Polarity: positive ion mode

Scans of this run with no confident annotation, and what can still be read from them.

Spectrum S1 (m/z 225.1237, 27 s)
70.0655 | 27 (C4H8N+)
84.0810 | 45 (C5H10N+)
86.0965 | 22 (C5H12N+)
87.0442 | 19 (C4H7O2+)
110.0714 | 18
114.0662 | 16
120.0809 | 31 (C8H10N+)
129.1022 | 15 (C6H13N2O+)
132.0808 | 23 (C9H10N+)
136.0757 | 27 (C8H10NO+)
162.0551 | 15 (C9H8NO2+)
178.0715 | 22
178.0857 | 38 (C10H12NO2+)
179.1179 | 22 (C10H15N2O+)
180.0656 | 30 (C9H10NO3+)
207.1129 | 20 (C11H15N2O2+)
208.0959 | 28 (C11H14NO3+)
225.1229 | 100 (C11H17N2O3+ precursor)
What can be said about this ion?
Ion formula C11H17N2O3+; adduct and structure open. This scan alone may not settle the call. (p = 0.94)

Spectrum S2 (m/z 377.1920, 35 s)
70.0655 | 47 (C4H8N+)
72.0812 | 20 (C4H10N+)
84.0810 | 57 (C5H10N+)
86.0966 | 100 (C5H12N+)
102.0552 | 12 (C4H8NO2+)
110.0718 | 16
116.0707 | 28 (C5H10NO2+)
120.0810 | 13 (C8H10N+)
129.1022 | 19 (C6H13N2O+)
130.0499 | 14 (C5H8NO3+)
130.0864 | 30 (C6H12NO2+)
148.0607 | 29 (C5H10NO4+)
150.0917 | 14 (C9H12NO+)
201.1234 | 62 (C9H17N2O3+)
202.1276 | 18
216.1232 | 22 (C10H18NO4+)
293.1486 | 35 (C15H21N2O4+)
341.1713 | 27 (C16H25N2O6+)
What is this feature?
Ion formula probably C16H29N2O8+. (p = 0.50)

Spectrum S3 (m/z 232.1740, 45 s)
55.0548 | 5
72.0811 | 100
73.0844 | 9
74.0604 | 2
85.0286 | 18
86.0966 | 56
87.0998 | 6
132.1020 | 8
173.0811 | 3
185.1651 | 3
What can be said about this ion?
Ion C11H23N2O3+, likely [M+H]+ of C11H22N2O3; structure open. The selected precursor is its M+1 isotope peak. (p = 0.91)

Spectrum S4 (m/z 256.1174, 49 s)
70.0655 | 50 (C4H8N+)
72.0812 | 36 (C4H10N+)
84.0809 | 100 (C5H10N+)
84.9599 | 14
86.0964 | 53 (C5H12N+)
89.0598 | 63 (C4H9O2+)
110.0716 | 26
112.0506 | 47
120.0811 | 14 (C8H10N+)
126.0549 | 14 (C6H8NO2+)
130.0866 | 15 (C6H12NO2+)
133.0859 | 34 (C6H13O3+)
134.0968 | 31 (C9H12N+)
192.0658 | 47 (C10H10NO3+)
192.1024 | 30 (C11H14NO2+)
232.9295 | 29
239.0851 | 39
239.1494 | 40
Annotation?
Ion formula probably C12H18NO5+. Another ion of the same compound would help confirm this. (p = 0.87)

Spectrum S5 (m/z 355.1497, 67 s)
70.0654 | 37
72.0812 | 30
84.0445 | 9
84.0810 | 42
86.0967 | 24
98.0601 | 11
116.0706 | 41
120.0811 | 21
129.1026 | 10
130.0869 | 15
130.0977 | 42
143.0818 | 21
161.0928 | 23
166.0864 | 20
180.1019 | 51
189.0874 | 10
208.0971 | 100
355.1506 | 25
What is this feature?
By mass alone: 143.0818 C6H11N2O2+, 130.0869 C6H12NO2+, 129.1026 C6H13N2O+, 120.0811 C8H10N+, 116.0706 C5H10NO2+, 86.0967 C5H12N+, 84.0810 C5H10N+, 84.0445 C4H6NO+, 72.0812 C4H10N+, 70.0654 C4H8N+. Possible markers: 120.0811 (phenylalanine immonium), 86.0967 (leucine or isoleucine immonium), 84.0810 (lysine or pipecolate immonium). No confident formula. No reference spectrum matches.

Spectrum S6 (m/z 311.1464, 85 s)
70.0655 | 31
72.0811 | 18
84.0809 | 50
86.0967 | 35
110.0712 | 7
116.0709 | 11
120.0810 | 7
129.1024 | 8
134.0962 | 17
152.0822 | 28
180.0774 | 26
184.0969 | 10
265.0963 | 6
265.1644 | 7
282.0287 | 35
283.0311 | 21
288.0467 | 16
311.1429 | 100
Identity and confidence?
By mass alone: 134.0962 C9H12N+, 120.0810 C8H10N+, 116.0709 C5H10NO2+, 110.0712 C5H8N3+, 86.0967 C5H12N+, 84.0809 C5H10N+, 72.0811 C4H10N+, 70.0655 C4H8N+. Possible markers: 86.0967 (leucine or isoleucine immonium), 84.0809 (lysine or pipecolate immonium), 70.0655 (proline immonium). No confident formula. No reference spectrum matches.

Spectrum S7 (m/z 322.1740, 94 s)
60.0561 | 14
70.0656 | 49 (C4H8N+)
72.0813 | 50 (C4H10N+)
84.0811 | 61 (C5H10N+)
86.0966 | 100 (C5H12N+)
95.0490 | 30 (C6H7O+)
102.0550 | 10 (C4H8NO2+)
111.0442 | 15 (C6H7O2+)
114.0662 | 9 (C4H8N3O+)
116.0706 | 11 (C5H10NO2+)
120.0805 | 9 (C8H10N+)
129.1026 | 9 (C6H13N2O+)
130.0865 | 28 (C6H12NO2+)
144.0810 | 26 (C10H10N+)
151.1229 | 12 (C9H15N2+)
175.1191 | 9
278.2227 | 31
322.1739 | 58 (C14H25N3NaO4+ precursor)
Annotation?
[M+Na]+ of C14H25N3O4; a weak lead is Ala-Pro-Ile, CCC(C)C(NC(=O)C1CCCN1C(=O)C(C)N)C(=O)O or something close to it. Another ion of the same compound would help confirm this. (p = 0.51)

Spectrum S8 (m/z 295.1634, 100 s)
70.0656 | 21 (C4H8N+)
72.0812 | 22 (C4H10N+)
84.0445 | 6 (C4H6NO+)
84.0809 | 47 (C5H10N+)
86.0965 | 100 (C5H12N+)
107.0491 | 10 (C7H7O+)
116.0709 | 6 (C5H10NO2+)
120.0810 | 41 (C8H10N+)
129.1022 | 7 (C6H13N2O+)
130.0864 | 16 (C6H12NO2+)
136.0759 | 28 (C8H10NO+)
150.0776 | 7
166.0860 | 7 (C9H12NO2+)
191.1188 | 6 (C11H15N2O+)
206.1174 | 61 (C12H16NO2+)
221.1284 | 5 (C12H17N2O2+)
278.1751 | 23
295.1645 | 35 (C15H23N2O4+ precursor)
What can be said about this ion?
[M+H]+ of C15H22N2O4; a weak lead is H-Leu-Tyr-OH, CC(C)CC(N)C(=O)NC(Cc1ccc(O)cc1)C(=O)O or something close to it. (p = 0.63).
Structure candidates for C15H22N2O4 [M+H]+, most likely first: Ile-Tyr, CCC(C)C(N)C(=O)NC(Cc1ccc(O)cc1)C(=O)O, p=7%; H-Leu-Tyr-OH, CC(C)CC(N)C(=O)NC(Cc1ccc(O)cc1)C(=O)O, p=5%; other, p=88%

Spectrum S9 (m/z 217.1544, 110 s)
55.0547 | 6 (C4H7+)
72.0811 | 80 (C4H10N+)
84.0810 | 25 (C5H10N+)
84.9596 | 6
86.0964 | 58 (C5H12N+)
109.0475 | 5
123.0608 | 4
130.0866 | 5 (C6H12NO2+)
144.0808 | 100
145.0756 | 8
146.1177 | 30 (C7H16NO2+)
170.0795 | 5
176.9725 | 8
182.1179 | 9 (C10H16NO2+)
193.7728 | 4
194.9434 | 24
199.0864 | 4
200.1280 | 6 (C10H18NO3+)
What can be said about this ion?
Ion C10H21N2O3+, likely [M+H]+ of C10H20N2O3; structure open. (p = 0.93).
Structure candidates for C10H20N2O3 [M+H]+, most likely first: Valylvaline, CC(C)C(N)C(=O)NC(C(=O)O)C(C)C, p=17%; other, p=83%

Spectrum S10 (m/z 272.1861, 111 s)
70.0656 | 25 (C4H8N+)
72.0812 | 23 (C4H10N+)
84.0809 | 20 (C5H10N+)
84.9600 | 14
86.0966 | 38 (C5H12N+)
114.0665 | 14
116.0709 | 5 (C5H10NO2+)
120.0806 | 5 (C8H10N+)
123.0799 | 5 (C8H11O+)
129.1024 | 6
175.1191 | 6
192.9116 | 14
220.9062 | 5
227.0244 | 6
245.0338 | 5
248.9007 | 6
254.1741 | 6 (C14H24NO3+)
272.1862 | 100 (C14H26NO4+ precursor)
Best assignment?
Ion formula probably C14H26NO4+. Class: Carboxylic acids and derivatives. (p = 0.68)

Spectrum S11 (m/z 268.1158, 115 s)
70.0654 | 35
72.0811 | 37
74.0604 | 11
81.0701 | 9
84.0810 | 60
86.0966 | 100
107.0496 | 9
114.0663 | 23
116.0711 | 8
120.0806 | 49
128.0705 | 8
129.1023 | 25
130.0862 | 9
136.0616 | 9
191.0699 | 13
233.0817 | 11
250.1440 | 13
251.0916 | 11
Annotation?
By mass alone: 120.0806 C8H10N+, 116.0711 C5H10NO2+, 86.0966 C5H12N+, 84.0810 C5H10N+, 81.0701 C6H9+, 74.0604 C3H8NO+, 72.0811 C4H10N+, 70.0654 C4H8N+. Possible markers: 120.0806 (phenylalanine immonium), 86.0966 (leucine or isoleucine immonium), 84.0810 (lysine or pipecolate immonium). No confident formula. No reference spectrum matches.

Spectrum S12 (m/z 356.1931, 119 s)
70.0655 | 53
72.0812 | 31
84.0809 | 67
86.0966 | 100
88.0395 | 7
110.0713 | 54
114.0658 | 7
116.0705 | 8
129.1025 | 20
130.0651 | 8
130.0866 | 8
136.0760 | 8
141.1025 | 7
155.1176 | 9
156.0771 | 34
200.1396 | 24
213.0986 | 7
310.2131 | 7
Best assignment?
By mass alone: 141.1025 C7H13N2O+, 136.0760 C8H10NO+, 130.0866 C6H12NO2+, 130.0651 C9H8N+, 129.1025 C6H13N2O+, 116.0705 C5H10NO2+, 114.0658 C4H8N3O+, 88.0395 C3H6NO2+, 86.0966 C5H12N+, 84.0809 C5H10N+, 72.0812 C4H10N+, 70.0655 C4H8N+. Possible markers: 86.0966 (leucine or isoleucine immonium), 84.0809 (lysine or pipecolate immonium), 70.0655 (proline immonium). Ranked ion formulas (unconfirmed): C15H26N5O5+ (score 0.25, explains 97%). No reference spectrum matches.

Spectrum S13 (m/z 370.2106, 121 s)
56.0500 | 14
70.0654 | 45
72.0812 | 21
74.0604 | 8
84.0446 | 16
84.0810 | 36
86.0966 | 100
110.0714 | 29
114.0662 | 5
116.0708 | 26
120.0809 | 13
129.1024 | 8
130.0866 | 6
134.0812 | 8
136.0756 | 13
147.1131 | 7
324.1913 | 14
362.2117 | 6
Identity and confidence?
By mass alone: 147.1131 C6H15N2O2+, 134.0812 C5H12NO3+, 130.0866 C6H12NO2+, 120.0809 C8H10N+, 116.0708 C5H10NO2+, 114.0662 C4H8N3O+, 86.0966 C5H12N+, 84.0810 C5H10N+, 84.0446 C4H6NO+, 74.0604 C3H8NO+, 72.0812 C4H10N+, 70.0654 C4H8N+, 56.0500 C3H6N+. Possible markers: 86.0966 (leucine or isoleucine immonium), 84.0810 (lysine or pipecolate immonium), 84.0446 (glutamate or glutamine fragment). No confident formula. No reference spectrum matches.

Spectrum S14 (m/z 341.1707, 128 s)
70.0655 | 53 (C4H8N+)
72.0810 | 46 (C4H10N+)
84.0446 | 16 (C4H6NO+)
84.0809 | 84 (C5H10N+)
86.0965 | 100 (C5H12N+)
110.0715 | 46
114.0664 | 8
116.0709 | 18 (C5H10NO2+)
120.0807 | 22 (C8H10N+)
126.0548 | 9 (C6H8NO2+)
129.1022 | 28 (C6H13N2O+)
130.0864 | 22 (C6H12NO2+)
136.0757 | 31 (C8H10NO+)
140.1432 | 6 (C9H18N+)
156.0768 | 16
194.1180 | 9 (C11H16NO2+)
222.1134 | 20 (C12H16NO3+)
297.1456 | 9 (C14H21N2O5+)
Which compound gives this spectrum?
Ion C16H25N2O6+, likely [M+H]+ of C16H24N2O6; structure open. (p = 0.73).
Structure candidates for C16H24N2O6 [M+H]+, most likely first: Miridesap, O=C(O)C1CCCN1C(=O)CCCCC(=O)N1CCCC1C(=O)O, p=11%; other, p=89%

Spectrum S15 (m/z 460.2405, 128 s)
70.0655 | 48 (C4H8N+)
72.0811 | 63 (C4H10N+)
84.0446 | 7 (C4H6NO+)
84.0809 | 39 (C5H10N+)
86.0966 | 100 (C5H12N+)
87.0556 | 8 (C3H7N2O+)
88.0395 | 12 (C3H6NO2+)
102.0552 | 7 (C4H8NO2+)
110.0717 | 11 (C5H8N3+)
114.0664 | 8 (C4H8N3O+)
116.0711 | 12 (C5H10NO2+)
120.0811 | 7 (C8H10N+)
129.1024 | 19 (C6H13N2O+)
130.0865 | 14 (C6H12NO2+)
159.1132 | 7 (C7H15N2O2+)
173.1286 | 25 (C8H17N2O2+)
201.1236 | 14 (C9H17N2O3+)
230.0778 | 23 (C8H12N3O5+)
Which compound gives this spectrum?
Ion C19H34N5O8+, likely [M+H]+ of C19H33N5O8; structure open. (p = 0.89)

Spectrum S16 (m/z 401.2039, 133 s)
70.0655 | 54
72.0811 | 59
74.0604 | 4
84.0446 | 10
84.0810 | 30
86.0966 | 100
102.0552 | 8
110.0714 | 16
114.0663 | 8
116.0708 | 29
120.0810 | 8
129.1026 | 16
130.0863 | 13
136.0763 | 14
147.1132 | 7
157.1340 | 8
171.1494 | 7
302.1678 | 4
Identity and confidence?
By mass alone: 157.1340 C8H17N2O+, 136.0763 C8H10NO+, 129.1026 C6H13N2O+, 120.0810 C8H10N+, 116.0708 C5H10NO2+, 102.0552 C4H8NO2+, 86.0966 C5H12N+, 84.0810 C5H10N+, 84.0446 C4H6NO+, 72.0811 C4H10N+, 70.0655 C4H8N+. Possible markers: 86.0966 (leucine or isoleucine immonium), 84.0810 (lysine or pipecolate immonium), 70.0655 (proline immonium). No confident formula. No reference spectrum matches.

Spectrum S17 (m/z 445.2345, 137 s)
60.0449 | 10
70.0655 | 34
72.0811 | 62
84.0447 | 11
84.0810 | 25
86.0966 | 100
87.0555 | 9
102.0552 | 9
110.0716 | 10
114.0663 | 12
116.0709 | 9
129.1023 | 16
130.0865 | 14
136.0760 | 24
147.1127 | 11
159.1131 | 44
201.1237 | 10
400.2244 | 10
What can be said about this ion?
By mass alone: 159.1131 C7H15N2O2+, 147.1127 C6H15N2O2+, 136.0760 C8H10NO+, 116.0709 C5H10NO2+, 102.0552 C4H8NO2+, 87.0555 C3H7N2O+, 86.0966 C5H12N+, 84.0810 C5H10N+, 84.0447 C4H6NO+, 72.0811 C4H10N+, 70.0655 C4H8N+, 60.0449 C2H6NO+. Possible markers: 136.0760 (tyrosine immonium), 86.0966 (leucine or isoleucine immonium), 84.0810 (lysine or pipecolate immonium). Ranked ion formulas (unconfirmed): C24H33N2O6+ (score 0.13, explains 92%). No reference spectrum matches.

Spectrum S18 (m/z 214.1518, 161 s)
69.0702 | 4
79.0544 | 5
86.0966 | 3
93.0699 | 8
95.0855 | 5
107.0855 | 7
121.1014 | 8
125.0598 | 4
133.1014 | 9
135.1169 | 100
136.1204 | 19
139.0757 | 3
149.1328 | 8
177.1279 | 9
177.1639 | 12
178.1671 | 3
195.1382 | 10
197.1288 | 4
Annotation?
Ion C12H21O3+, likely [M+H]+ of C12H20O3; structure open. The selected precursor is its M+1 isotope peak. (p = 0.91)

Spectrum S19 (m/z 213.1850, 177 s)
69.0704 | 7 (C5H9+)
81.0702 | 11 (C6H9+)
84.0811 | 6
86.0965 | 9
88.0760 | 8
93.0700 | 8 (C7H9+)
95.0856 | 22 (C7H11+)
99.0805 | 27 (C6H11O+)
105.0702 | 8 (C8H9+)
107.0856 | 21 (C8H11+)
111.0806 | 14 (C7H11O+)
121.1013 | 41
135.1169 | 23 (C10H15+)
149.1328 | 8 (C11H17+)
177.1639 | 100 (C13H21+)
194.1181 | 6
195.1746 | 11 (C13H23O+)
213.1831 | 14 (C13H25O2+ precursor)
What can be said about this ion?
Ion C13H25O2+, likely [M+H]+ of C13H24O2; structure open. (p = 0.83)

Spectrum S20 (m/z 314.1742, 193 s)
70.0656 | 7 (C4H8N+)
72.0811 | 4 (C4H10N+)
81.0700 | 4 (C6H9+)
84.0811 | 16 (C5H10N+)
86.0967 | 15 (C5H12N+)
95.0853 | 4 (C7H11+)
105.0700 | 4 (C8H9+)
107.0493 | 4 (C7H7O+)
120.0807 | 4 (C8H10N+)
123.0443 | 8 (C7H7O2+)
126.0915 | 4 (C7H12NO+)
133.0650 | 3 (C9H9O+)
149.0600 | 13 (C9H9O2+)
168.1022 | 12 (C9H14NO2+)
245.0695 | 12
263.0800 | 4
286.1436 | 9 (C17H20NO3+)
314.1742 | 100 (C19H24NO3+ precursor)
Identity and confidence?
Ion formula probably C19H24NO3+. (p = 0.53)

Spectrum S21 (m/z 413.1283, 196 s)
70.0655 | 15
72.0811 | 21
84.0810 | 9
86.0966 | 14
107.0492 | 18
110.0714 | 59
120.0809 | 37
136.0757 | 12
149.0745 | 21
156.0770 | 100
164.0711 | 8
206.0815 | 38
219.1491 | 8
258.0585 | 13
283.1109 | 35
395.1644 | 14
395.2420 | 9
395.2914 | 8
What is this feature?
By mass alone: 120.0809 C8H10N+, 86.0966 C5H12N+, 84.0810 C5H10N+, 72.0811 C4H10N+, 70.0655 C4H8N+. Possible markers: 120.0809 (phenylalanine immonium), 70.0655 (proline immonium). Ranked ion formulas (unconfirmed): C20H21N4O4S+ (score 0.13, explains 86%). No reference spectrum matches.

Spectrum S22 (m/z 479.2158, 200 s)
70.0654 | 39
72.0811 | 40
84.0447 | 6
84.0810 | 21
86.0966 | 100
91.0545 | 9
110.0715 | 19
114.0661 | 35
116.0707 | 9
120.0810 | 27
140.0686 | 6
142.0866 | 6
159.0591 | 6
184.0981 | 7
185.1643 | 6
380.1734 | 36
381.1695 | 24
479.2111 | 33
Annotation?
By mass alone: 142.0866 C7H12NO2+, 120.0810 C8H10N+, 116.0707 C5H10NO2+, 114.0661 C4H8N3O+, 91.0545 C7H7+, 86.0966 C5H12N+, 84.0810 C5H10N+, 84.0447 C4H6NO+, 72.0811 C4H10N+, 70.0654 C4H8N+. Possible markers: 120.0810 (phenylalanine immonium), 86.0966 (leucine or isoleucine immonium), 84.0810 (lysine or pipecolate immonium). No confident formula. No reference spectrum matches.

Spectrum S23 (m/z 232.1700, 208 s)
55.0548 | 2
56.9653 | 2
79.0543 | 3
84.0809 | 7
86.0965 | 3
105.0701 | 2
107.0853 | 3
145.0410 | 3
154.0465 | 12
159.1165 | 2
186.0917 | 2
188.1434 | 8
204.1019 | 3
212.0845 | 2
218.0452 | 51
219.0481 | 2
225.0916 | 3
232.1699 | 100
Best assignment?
By mass alone: 107.0853 C8H11+, 86.0965 C5H12N+, 84.0809 C5H10N+, 79.0543 C6H7+. No confident formula. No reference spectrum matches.

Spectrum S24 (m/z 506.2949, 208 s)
70.0654 | 31 (C4H8N+)
72.0811 | 24 (C4H10N+)
84.0810 | 18 (C5H10N+)
86.0966 | 100 (C5H12N+)
110.0715 | 13
114.0662 | 5
116.0708 | 12 (C5H10NO2+)
120.0808 | 40 (C8H10N+)
129.1023 | 4
130.0871 | 5 (C6H12NO2+)
140.0692 | 4
173.1295 | 6
180.1016 | 4 (C10H14NO2+)
183.1127 | 6
200.1405 | 6
201.1244 | 13
228.1347 | 4
279.1707 | 6
Annotation?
Ion C24H44NO10+, likely [2M+NH4]+ of C12H20O5; structure open. Another ion of the same compound would help confirm this. (p = 0.87)

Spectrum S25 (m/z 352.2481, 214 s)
69.0704 | 13 (C5H9+)
81.0701 | 14 (C6H9+)
84.0810 | 15 (C5H10N+)
86.0965 | 8 (C5H12N+)
93.0701 | 15 (C7H9+)
95.0856 | 16 (C7H11+)
109.1012 | 6 (C8H13+)
114.0664 | 14
121.1015 | 12 (C9H13+)
123.1167 | 11 (C9H15+)
177.0552 | 15 (C10H9O3+)
227.1072 | 100
228.1109 | 8
298.2168 | 13 (C20H28NO+)
315.1967 | 7
316.2270 | 57 (C20H30NO2+)
334.2390 | 32 (C20H32NO3+)
335.2351 | 15
What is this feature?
Ion formula C20H34NO4+; adduct and structure open. (p = 0.95)
